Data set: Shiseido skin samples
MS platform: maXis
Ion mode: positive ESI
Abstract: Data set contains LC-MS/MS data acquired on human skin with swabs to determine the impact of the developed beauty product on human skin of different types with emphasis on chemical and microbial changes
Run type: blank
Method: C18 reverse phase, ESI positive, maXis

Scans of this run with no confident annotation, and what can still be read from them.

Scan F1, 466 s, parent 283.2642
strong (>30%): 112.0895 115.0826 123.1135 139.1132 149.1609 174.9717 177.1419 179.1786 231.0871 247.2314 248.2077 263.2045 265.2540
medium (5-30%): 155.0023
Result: Peaks explained: 265.2540 C18H33O+, 179.1786 C13H23+, 139.1132 C9H15O+. A weak lead: FA 18:1, C18H34O2, [M+H]+. Some main peaks are unassigned, so the spectrum may be mixed.

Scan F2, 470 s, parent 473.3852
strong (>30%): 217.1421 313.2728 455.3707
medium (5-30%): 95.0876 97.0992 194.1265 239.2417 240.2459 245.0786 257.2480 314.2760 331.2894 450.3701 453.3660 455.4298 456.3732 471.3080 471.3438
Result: Tentative composition C27H53O6+.

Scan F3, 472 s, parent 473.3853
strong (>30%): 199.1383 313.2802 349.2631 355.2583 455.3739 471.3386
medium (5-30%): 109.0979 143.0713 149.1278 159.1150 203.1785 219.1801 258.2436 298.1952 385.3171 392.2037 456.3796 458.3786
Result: The ion is C27H53O6+. A better scan would help confirm this. Some main peaks are unassigned, so the spectrum may be mixed.

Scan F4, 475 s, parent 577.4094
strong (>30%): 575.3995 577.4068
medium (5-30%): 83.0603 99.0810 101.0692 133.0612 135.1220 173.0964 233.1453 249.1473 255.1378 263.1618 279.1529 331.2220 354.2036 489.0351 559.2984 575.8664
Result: Low-mass fragments fit 101.0692 C4H9N2O+.

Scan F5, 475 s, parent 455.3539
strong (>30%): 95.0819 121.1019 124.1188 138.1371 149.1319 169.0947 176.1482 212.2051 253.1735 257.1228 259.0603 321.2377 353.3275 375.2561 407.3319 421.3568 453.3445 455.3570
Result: Tentative composition C30H47O3+. Some main peaks are unassigned, so the spectrum may be mixed.

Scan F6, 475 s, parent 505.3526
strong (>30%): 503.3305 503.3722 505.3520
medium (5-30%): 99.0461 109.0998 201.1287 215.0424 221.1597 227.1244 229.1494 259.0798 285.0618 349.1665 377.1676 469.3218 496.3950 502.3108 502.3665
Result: Low-mass fragments fit 99.0461 C5H7O2+.

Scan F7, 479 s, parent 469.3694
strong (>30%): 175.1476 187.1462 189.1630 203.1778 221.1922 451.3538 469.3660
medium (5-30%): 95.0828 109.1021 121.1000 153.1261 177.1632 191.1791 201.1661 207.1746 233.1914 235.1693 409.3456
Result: Ion C31H49O3+, likely [M+H]+ of C31H48O3; structure open. Class: Prenol lipids. Estimated probability 0.84.
Ranked candidates for C31H48O3 [M+H]+: 0.46 methyl betulonate, C=C(C)C1CCC2(C(=O)OC)CCC3(C)C(CCC4C5(C)CCC(=O)C(C)(C)C5CCC43C)C12; 0.29 COC(=O)C12CCC(C)(C)CC1=C1CCC3C4(C)CCC(=O)C(C)(C)C4CCC3(C)C1(C)CC2; 0.25 other

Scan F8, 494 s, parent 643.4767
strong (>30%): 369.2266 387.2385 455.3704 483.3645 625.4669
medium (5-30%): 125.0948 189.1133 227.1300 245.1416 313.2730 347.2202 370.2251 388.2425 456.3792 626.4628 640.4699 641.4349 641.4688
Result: Tentative composition C36H67O9+.

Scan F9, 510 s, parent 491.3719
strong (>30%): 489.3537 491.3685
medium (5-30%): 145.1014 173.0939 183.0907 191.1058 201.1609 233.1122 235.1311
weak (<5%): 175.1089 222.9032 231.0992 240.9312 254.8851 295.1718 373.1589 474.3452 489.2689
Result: Losses from the precursor: NH3 to 474.3452.

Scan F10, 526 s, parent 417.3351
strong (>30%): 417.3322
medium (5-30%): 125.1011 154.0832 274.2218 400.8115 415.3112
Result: Tentative composition C27H45O3+. A better scan would help confirm this.

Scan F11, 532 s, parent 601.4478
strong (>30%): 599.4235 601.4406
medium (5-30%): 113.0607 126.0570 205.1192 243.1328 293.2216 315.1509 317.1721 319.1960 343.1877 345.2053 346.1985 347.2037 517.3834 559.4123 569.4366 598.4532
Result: Low-mass fragments fit 126.0570 C6H8NO2+.

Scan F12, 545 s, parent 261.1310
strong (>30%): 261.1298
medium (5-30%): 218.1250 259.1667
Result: Tentative composition C10H22NaO6+. Another ion of the same compound would help confirm this.

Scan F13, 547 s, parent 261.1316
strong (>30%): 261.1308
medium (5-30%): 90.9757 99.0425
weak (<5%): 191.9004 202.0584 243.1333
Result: Tentative composition C10H22NaO6+. Another ion of the same compound would help confirm this.

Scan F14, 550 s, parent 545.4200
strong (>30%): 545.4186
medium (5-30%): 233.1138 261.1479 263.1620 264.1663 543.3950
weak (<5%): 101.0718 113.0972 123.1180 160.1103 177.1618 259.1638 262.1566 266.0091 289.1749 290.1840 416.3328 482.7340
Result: Low-mass fragments fit 123.1180 C9H15+, 101.0718 C4H9N2O+.

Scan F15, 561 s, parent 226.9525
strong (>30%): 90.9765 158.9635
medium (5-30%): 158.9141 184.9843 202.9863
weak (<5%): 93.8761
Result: Reads as inorganic or metal-containing ion. Estimated probability 0.80.
